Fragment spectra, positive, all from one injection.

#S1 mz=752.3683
ion 62.9195: 3
ion 69.0339: 100 "C4H5O+"
ion 87.0442: 10 "C4H7O2+"
ion 91.8896: 4
ion 155.0705: 39 "C8H11O3+"
ion 173.0822: 6
ion 206.8651: 4
ion 241.1074: 6 "C12H17O5+"
ion 339.3389: 4
ion 345.1545: 6 "C16H25O8+"
ion 351.7391: 4
Call: C34H58NO17+; most likely C34H54O17 as [M+NH4]+. No structure assigned. (p = 0.89). It comes off at 10.9 min.
Ranked candidates for C34H54O17 [M+NH4]+: CCOC(=O)CC(C)OC(=O)CC(C)OC(=O)CC(C)OC(=O)CC(C)OC(=O)CC(C)OC(=O)CC(C)OC(=O)CC(C)OC(=O)CC(C)O (in silico): 0.21; not listed: 0.79

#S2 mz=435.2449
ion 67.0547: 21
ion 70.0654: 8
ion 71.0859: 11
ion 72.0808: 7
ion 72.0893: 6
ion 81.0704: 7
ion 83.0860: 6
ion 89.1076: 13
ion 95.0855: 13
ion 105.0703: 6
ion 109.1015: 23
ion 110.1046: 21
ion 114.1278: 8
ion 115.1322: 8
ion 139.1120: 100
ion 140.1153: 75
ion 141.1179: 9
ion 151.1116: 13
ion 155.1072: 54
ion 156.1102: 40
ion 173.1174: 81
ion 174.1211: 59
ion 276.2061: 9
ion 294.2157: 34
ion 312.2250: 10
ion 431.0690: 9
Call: Small ions: 173.1174 C9H17O3+, 155.1072 C9H15O2+, 151.1116 C10H15O+, 139.1120 C9H15O+, 114.1278 C7H16N+, 109.1015 C8H13+, 105.0703 C8H9+, 95.0855 C7H11+, 89.1076 C4H13N2+, 83.0860 C6H11+, 81.0704 C6H9+, 72.0808 C4H10N+, 71.0859 C5H11+, 70.0654 C4H8N+, 67.0547 C5H7+. No formula scored well. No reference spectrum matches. It comes off at 9.4 min.

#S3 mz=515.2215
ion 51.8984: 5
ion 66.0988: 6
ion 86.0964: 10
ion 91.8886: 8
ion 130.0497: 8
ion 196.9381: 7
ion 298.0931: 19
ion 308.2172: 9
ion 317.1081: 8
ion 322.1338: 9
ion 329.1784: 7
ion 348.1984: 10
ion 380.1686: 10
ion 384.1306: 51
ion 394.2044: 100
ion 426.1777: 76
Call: Small ions: 130.0497 C5H8NO3+, 86.0964 C5H12N+. Ranked ion formulas (unconfirmed): C27H35N2O6S+ 0.32. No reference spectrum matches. It comes off at 8.9 min.

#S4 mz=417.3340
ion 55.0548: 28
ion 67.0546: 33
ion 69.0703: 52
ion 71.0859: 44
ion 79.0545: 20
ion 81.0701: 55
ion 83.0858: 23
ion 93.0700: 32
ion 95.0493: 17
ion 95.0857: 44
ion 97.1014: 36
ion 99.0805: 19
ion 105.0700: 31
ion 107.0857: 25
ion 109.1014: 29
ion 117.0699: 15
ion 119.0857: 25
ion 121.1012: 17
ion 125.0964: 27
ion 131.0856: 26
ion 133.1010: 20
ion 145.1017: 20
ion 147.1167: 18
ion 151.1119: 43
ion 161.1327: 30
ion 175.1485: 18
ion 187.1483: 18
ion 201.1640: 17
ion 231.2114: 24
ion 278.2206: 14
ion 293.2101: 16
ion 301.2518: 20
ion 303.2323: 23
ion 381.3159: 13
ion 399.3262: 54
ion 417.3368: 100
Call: Small ions: 161.1327 C12H17+, 151.1119 C10H15O+, 147.1167 C11H15+, 145.1017 C11H13+, 133.1010 C10H13+, 131.0856 C10H11+, 125.0964 C8H13O+, 121.1012 C9H13+, 119.0857 C9H11+, 117.0699 C9H9+, 109.1014 C8H13+, 107.0857 C8H11+, 105.0700 C8H9+, 99.0805 C6H11O+, 97.1014 C7H13+, 95.0857 C7H11+, 95.0493 C6H7O+, 93.0700 C7H9+, 83.0858 C6H11+, 81.0701 C6H9+, 79.0545 C6H7+, 71.0859 C5H11+, 69.0703 C5H9+, 67.0546 C5H7+, 55.0548 C4H7+. No formula scored well. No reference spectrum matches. It comes off at 9.1 min.

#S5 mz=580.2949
ion 51.0753: 4
ion 69.0339: 100 "C4H5O+"
ion 87.0441: 9 "C4H7O2+"
ion 126.9265: 5
ion 154.0345: 5 "C3H8NO6+"
ion 155.0705: 32 "C8H11O3+"
ion 161.1328: 7 "C12H17+"
ion 173.0808: 8 "C8H13O4+"
ion 197.8169: 5
ion 259.1176: 9 "C12H19O6+"
ion 273.2218: 6 "C19H29O+"
ion 274.2259: 14
ion 293.2118: 9 "C18H29O3+"
ion 311.2237: 6
ion 315.9544: 5
ion 335.3895: 5
Call: C26H46NO13+; most likely C26H42O13 as [M+NH4]+. No structure assigned. Class: Carboxylic acids and derivatives. (p = 0.87). It comes off at 9.8 min.
Ranked candidates for C26H42O13 [M+NH4]+: CCOC(=O)CC(C)OC(=O)CC(C)OC(=O)CC(C)OC(=O)CC(C)OC(=O)CC(C)OC(=O)CC(C)O (in silico): 0.21; not listed: 0.79

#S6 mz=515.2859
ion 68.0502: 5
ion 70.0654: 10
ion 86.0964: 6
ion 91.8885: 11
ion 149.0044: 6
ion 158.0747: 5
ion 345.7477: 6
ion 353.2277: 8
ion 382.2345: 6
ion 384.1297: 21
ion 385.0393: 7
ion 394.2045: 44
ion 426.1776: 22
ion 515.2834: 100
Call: Small ions: 86.0964 C5H12N+, 70.0654 C4H8N+, 68.0502 C4H6N+. No formula scored well. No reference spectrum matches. It comes off at 8.9 min.

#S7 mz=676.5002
ion 67.0546: 21 "C5H7+"
ion 69.0704: 9 "C5H9+"
ion 71.0860: 9 "C5H11+"
ion 81.0704: 8 "C6H9+"
ion 83.0494: 4
ion 93.0703: 7 "C7H9+"
ion 95.0856: 4 "C7H11+"
ion 97.1014: 6 "C7H13+"
ion 99.0810: 12 "C6H11O+"
ion 109.1012: 42 "C8H13+"
ion 119.0858: 7 "C9H11+"
ion 121.1018: 7 "C9H13+"
ion 139.1117: 29 "C9H15O+"
ion 151.1122: 9 "C10H15O+"
ion 155.1069: 81 "C9H15O2+"
ion 157.1224: 90 "C9H17O2+"
ion 173.1174: 100 "C9H17O3+"
ion 177.1266: 5 "C12H17O+"
ion 195.1390: 10 "C12H19O2+"
ion 211.1345: 8
ion 275.2016: 10 "C18H27O2+"
ion 277.2175: 5 "C18H29O2+"
ion 293.2111: 56 "C18H29O3+"
ion 295.2283: 12 "C18H31O3+"
ion 311.2216: 54 "C18H31O4+"
ion 311.2502: 5
ion 447.1695: 5
ion 657.1412: 6
Call: Tentative composition C36H70NO10+. (p = 0.50). It comes off at 9.8 min.

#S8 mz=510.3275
ion 67.0547: 7 "C5H7+"
ion 69.0340: 6 "C4H5O+"
ion 71.0859: 19 "C5H11+"
ion 81.0701: 13 "C6H9+"
ion 85.0285: 18 "C4H5O2+"
ion 93.0701: 5 "C7H9+"
ion 95.0491: 4 "C6H7O+"
ion 95.0857: 11 "C7H11+"
ion 97.0287: 6 "C5H5O2+"
ion 97.1013: 6 "C7H13+"
ion 99.0806: 17 "C6H11O+"
ion 107.0855: 8 "C8H11+"
ion 109.1014: 8 "C8H13+"
ion 121.1014: 5 "C9H13+"
ion 123.1168: 10 "C9H15+"
ion 127.0389: 5 "C6H7O3+"
ion 127.1118: 4
ion 133.1013: 4 "C10H13+"
ion 135.1170: 6 "C10H15+"
ion 141.1277: 14 "C9H17O+"
ion 145.0499: 4 "C6H9O4+"
ion 145.1015: 4
ion 151.1117: 16 "C10H15O+"
ion 155.1069: 5 "C9H15O2+"
ion 161.1329: 8 "C12H17+"
ion 163.1115: 11 "C11H15O+"
ion 165.1275: 5 "C11H17O+"
ion 169.1225: 7 "C10H17O2+"
ion 179.1431: 5 "C12H19O+"
ion 259.2060: 6 "C18H27O+"
ion 277.2166: 39 "C18H29O2+"
ion 279.2314: 17 "C18H31O2+"
ion 295.2272: 100
ion 297.2421: 6 "C18H33O3+"
ion 313.2375: 38 "C18H33O4+"
ion 319.2287: 4
Call: C24H48NO10+; most likely C24H44O10 as [M+NH4]+. No structure assigned. (p = 0.78). It comes off at 8.9 min.

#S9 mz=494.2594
ion 69.0339: 100 "C4H5O+"
ion 71.0495: 6 "C4H7O+"
ion 82.9876: 4
ion 87.0441: 17 "C4H7O2+"
ion 128.1278: 5
ion 155.0701: 30 "C8H11O3+"
ion 166.0873: 6 "C9H12NO2+"
ion 169.1228: 24 "C10H17O2+"
ion 173.0809: 10 "C8H13O4+"
ion 191.0913: 8 "C8H15O5+"
ion 259.1176: 20 "C12H19O6+"
ion 274.1112: 5
ion 277.1279: 9 "C12H21O7+"
ion 299.2587: 6 "C18H35O3+"
ion 308.9877: 5
ion 325.6677: 6
ion 391.3830: 5
ion 484.4549: 6
Call: Tentative composition C22H40NO11+. (p = 0.57). It comes off at 8.9 min.
Ranked candidates for C22H36O11 [M+NH4]+: CCOC(=O)CC(C)OC(=O)CC(C)OC(=O)CC(C)OC(=O)CC(C)OC(=O)CC(C)O (in silico): 0.13; not listed: 0.87

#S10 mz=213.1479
ion 55.0549: 6 "C4H7+"
ion 57.0340: 6 "C3H5O+"
ion 67.0547: 49 "C5H7+"
ion 69.0703: 20 "C5H9+"
ion 71.0495: 7 "C4H7O+"
ion 71.0858: 5 "C5H11+"
ion 72.0812: 5
ion 79.0545: 22 "C6H7+"
ion 81.0701: 75 "C6H9+"
ion 83.0492: 7 "C5H7O+"
ion 83.0857: 19 "C6H11+"
ion 85.0649: 7 "C5H9O+"
ion 86.0967: 9
ion 91.0542: 12 "C7H7+"
ion 93.0701: 53 "C7H9+"
ion 94.0652: 100
ion 95.0856: 24 "C7H11+"
ion 97.0649: 14 "C6H9O+"
ion 99.0807: 11 "C6H11O+"
ion 105.0703: 6 "C8H9+"
ion 107.0857: 32 "C8H11+"
ion 111.0806: 15 "C7H11O+"
ion 117.0697: 8 "C9H9+ (loss of C3H12O3)"
ion 121.0079: 19
ion 121.1011: 22 "C9H13+ (loss of C3H8O3)"
ion 130.9631: 6
ion 131.0853: 12 "C10H11+ (loss of C2H10O3)"
ion 133.1015: 15 "C10H13+ (loss of C2H8O3)"
ion 135.0807: 6 "C9H11O+ (loss of C3H10O2)"
ion 135.1169: 27 "C10H15+ (loss of C2H6O3)"
ion 139.0184: 13
ion 149.1327: 57 "C11H17+ (loss of CH2O2 + H2O)"
ion 159.1172: 26 "C12H15+ (loss of 3 H2O)"
ion 172.0189: 11
ion 177.1273: 14 "C12H17O+ (loss of 2 H2O)"
ion 195.1371: 16
Call: Ion formula C12H21O3+; adduct and structure open. (p = 1.00). It comes off at 10.2 min.
Ranked candidates for C12H22O4 [M+H-H2O]+: Dodecanedioic acid, O=C(O)CCCCCCCCCCC(=O)O: 0.13; not listed: 0.87

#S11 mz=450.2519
ion 67.0546: 17 "C5H7+"
ion 69.0702: 4
ion 70.0656: 4 "C4H8N+"
ion 71.0494: 3
ion 71.0859: 3
ion 79.0545: 3
ion 81.0699: 4 "C6H9+"
ion 83.0496: 4
ion 83.0855: 5 "C6H11+"
ion 93.0700: 3
ion 95.0489: 4 "C6H7O+"
ion 95.0858: 3
ion 109.1012: 44 "C8H13+"
ion 119.0854: 6 "C9H11+"
ion 122.0272: 23 "C3H8NO2S+"
ion 125.0963: 8 "C8H13O+"
ion 137.0460: 13
ion 137.0964: 6 "C9H13O+"
ion 139.1118: 89 "C9H15O+"
ion 151.1122: 5 "C10H15O+"
ion 155.1068: 76 "C9H15O2+"
ion 157.1228: 9 "C9H17O2+"
ion 173.1174: 100 "C9H17O3+"
ion 193.1233: 6 "C12H17O2+"
ion 211.1331: 16 "C12H19O3+"
ion 277.2179: 3
ion 293.2111: 28 "C18H29O3+"
ion 346.7473: 3
Call: C21H40NO7S+; most likely C21H39NO7S as [M+H]+. No structure assigned. (p = 0.88). It comes off at 9.0 min.

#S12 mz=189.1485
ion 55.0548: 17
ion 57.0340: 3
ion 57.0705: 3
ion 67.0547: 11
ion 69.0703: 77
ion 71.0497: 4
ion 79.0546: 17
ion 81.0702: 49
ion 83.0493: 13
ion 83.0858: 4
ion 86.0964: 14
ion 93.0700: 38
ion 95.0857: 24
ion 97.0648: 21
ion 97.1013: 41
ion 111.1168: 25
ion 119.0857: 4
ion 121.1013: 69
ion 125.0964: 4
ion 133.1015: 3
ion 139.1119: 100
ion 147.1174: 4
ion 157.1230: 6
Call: Small ions: 157.1230 C9H17O2+, 111.1168 C8H15+, 97.1013 C7H13+, 69.0703 C5H9+, 55.0548 C4H7+. No formula scored well. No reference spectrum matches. It comes off at 9.0 min.

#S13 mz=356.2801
ion 67.9333: 5
ion 69.0704: 6 "C5H9+"
ion 79.0546: 17 "C6H7+"
ion 81.0702: 10 "C6H9+"
ion 83.0860: 10 "C6H11+"
ion 89.9447: 5
ion 91.0542: 7 "C7H7+"
ion 93.0701: 31 "C7H9+"
ion 95.0858: 14 "C7H11+"
ion 97.1011: 6 "C7H13+"
ion 105.0703: 14 "C8H9+"
ion 105.8492: 6
ion 107.0855: 49 "C8H11+"
ion 119.0859: 21 "C9H11+"
ion 121.1015: 11 "C9H13+"
ion 122.1577: 6
ion 125.0965: 8 "C8H13O+"
ion 133.1014: 16 "C10H13+"
ion 135.1167: 9 "C10H15+"
ion 145.1020: 12 "C11H13+"
ion 147.1171: 15 "C11H15+"
ion 149.0956: 11 "C10H13O+"
ion 159.1172: 15 "C12H15+"
ion 161.1332: 8 "C12H17+"
ion 173.1322: 7 "C13H17+"
ion 185.1324: 14 "C14H17+"
ion 221.1545: 10
ion 235.1699: 11
ion 257.1914: 11
ion 275.2013: 100 "C18H27O2+ (loss of C2H11NO2)"
ion 293.2120: 39 "C18H29O3+ (loss of C2H9NO)"
Call: C20H38NO4+; most likely C20H34O4 as [M+NH4]+. No structure assigned. (p = 0.80). It comes off at 10.5 min.

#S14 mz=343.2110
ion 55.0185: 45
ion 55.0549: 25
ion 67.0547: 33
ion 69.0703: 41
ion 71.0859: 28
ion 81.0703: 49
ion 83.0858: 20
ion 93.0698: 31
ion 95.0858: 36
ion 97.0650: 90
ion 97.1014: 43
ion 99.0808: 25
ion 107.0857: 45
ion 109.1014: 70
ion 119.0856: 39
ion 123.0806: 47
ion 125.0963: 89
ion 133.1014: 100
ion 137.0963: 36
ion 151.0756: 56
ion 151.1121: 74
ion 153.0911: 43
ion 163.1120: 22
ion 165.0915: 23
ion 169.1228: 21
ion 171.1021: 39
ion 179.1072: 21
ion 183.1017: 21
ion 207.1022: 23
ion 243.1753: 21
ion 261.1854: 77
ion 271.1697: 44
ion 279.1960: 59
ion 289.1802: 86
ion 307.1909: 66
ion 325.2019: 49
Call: Precursor loses 2 H2O to 307.1909, 3 H2O to 289.1802, CH2O2 + H2O to 279.1960. Small ions: 171.1021 C9H15O3+, 169.1228 C10H17O2+, 165.0915 C10H13O2+, 163.1120 C11H15O+, 151.1121 C10H15O+, 137.0963 C9H13O+, 133.1014 C10H13+, 125.0963 C8H13O+, 123.0806 C8H11O+, 119.0856 C9H11+, 109.1014 C8H13+, 107.0857 C8H11+, 99.0808 C6H11O+, 97.1014 C7H13+, 97.0650 C6H9O+, 95.0858 C7H11+, 93.0698 C7H9+, 83.0858 C6H11+, 81.0703 C6H9+, 71.0859 C5H11+, 69.0703 C5H9+, 67.0547 C5H7+, 55.0549 C4H7+, 55.0185 C3H3O+. No formula scored well. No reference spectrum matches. It comes off at 9.3 min.

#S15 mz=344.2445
ion 55.0548: 21 "C4H7+"
ion 57.0340: 70 "C3H5O+"
ion 67.0546: 58 "C5H7+"
ion 71.0496: 50 "C4H7O+"
ion 79.0545: 41 "C6H7+"
ion 81.0701: 69 "C6H9+"
ion 83.0492: 16 "C5H7O+"
ion 91.0543: 16 "C7H7+"
ion 93.0699: 54 "C7H9+"
ion 95.0856: 100 "C7H11+"
ion 97.0649: 20 "C6H9O+"
ion 97.1014: 20 "C7H13+"
ion 105.0698: 18 "C8H9+"
ion 107.0856: 45 "C8H11+"
ion 109.0649: 34 "C7H9O+"
ion 109.1013: 62 "C8H13+"
ion 111.0803: 18 "C7H11O+"
ion 119.0857: 33 "C9H11+"
ion 121.1012: 31 "C9H13+"
ion 123.0805: 58 "C8H11O+"
ion 133.1011: 22 "C10H13+"
ion 135.0805: 17 "C9H11O+"
ion 135.1171: 16 "C10H15+"
ion 137.0959: 42 "C9H13O+"
ion 139.1118: 20 "C9H15O+"
ion 141.0912: 26 "C8H13O2+"
ion 153.0914: 30 "C9H13O2+"
ion 155.1068: 79 "C9H15O2+"
ion 155.1431: 20 "C10H19O+"
ion 173.1178: 46 "C9H17O3+"
ion 217.1590: 18 "C15H21O+"
ion 263.1996: 22
ion 273.1852: 48 "C18H25O2+ (loss of H9NO3)"
ion 291.1957: 52 "C18H27O3+ (loss of 2 H2O + NH3)"
ion 294.2147: 16
ion 309.2072: 20 "C18H29O4+ (loss of H2O + NH3)"
Call: Tentatively the lipid FA 18:3;O3 (C18H30O5, [M+NH4]+). (p = 0.57). It comes off at 10.3 min.

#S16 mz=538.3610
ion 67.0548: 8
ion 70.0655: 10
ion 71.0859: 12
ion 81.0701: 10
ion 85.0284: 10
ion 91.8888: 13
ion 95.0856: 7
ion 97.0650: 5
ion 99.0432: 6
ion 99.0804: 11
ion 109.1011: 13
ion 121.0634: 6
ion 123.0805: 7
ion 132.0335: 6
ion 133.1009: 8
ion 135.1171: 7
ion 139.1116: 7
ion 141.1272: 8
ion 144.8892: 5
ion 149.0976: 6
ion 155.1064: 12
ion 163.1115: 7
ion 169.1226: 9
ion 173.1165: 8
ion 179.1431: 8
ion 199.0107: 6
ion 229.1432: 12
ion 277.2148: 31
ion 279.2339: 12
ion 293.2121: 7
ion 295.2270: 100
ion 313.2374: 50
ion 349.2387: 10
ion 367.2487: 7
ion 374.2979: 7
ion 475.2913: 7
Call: Small ions: 169.1226 C10H17O2+, 139.1116 C9H15O+, 135.1171 C10H15+, 133.1009 C10H13+, 123.0805 C8H11O+, 109.1011 C8H13+, 99.0804 C6H11O+, 97.0650 C6H9O+, 95.0856 C7H11+, 85.0284 C4H5O2+, 81.0701 C6H9+, 71.0859 C5H11+, 70.0655 C4H8N+, 67.0548 C5H7+. No formula scored well. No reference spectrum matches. It comes off at 8.9 min.

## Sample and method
Organism or sample type: Bacteroides thetaiotaomicron
Acquired on: Q Exactive
Study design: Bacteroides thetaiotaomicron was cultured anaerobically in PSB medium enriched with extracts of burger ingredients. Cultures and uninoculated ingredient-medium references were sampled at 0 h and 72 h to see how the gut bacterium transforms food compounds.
Sample: medium: PSB; treatment: Tomato extract; extract: C18 SPE, methanol-water (1:1); strain: VPI-5482; method: C18 reverse phase, positive mode, Q Exactive; time: 72 h
Data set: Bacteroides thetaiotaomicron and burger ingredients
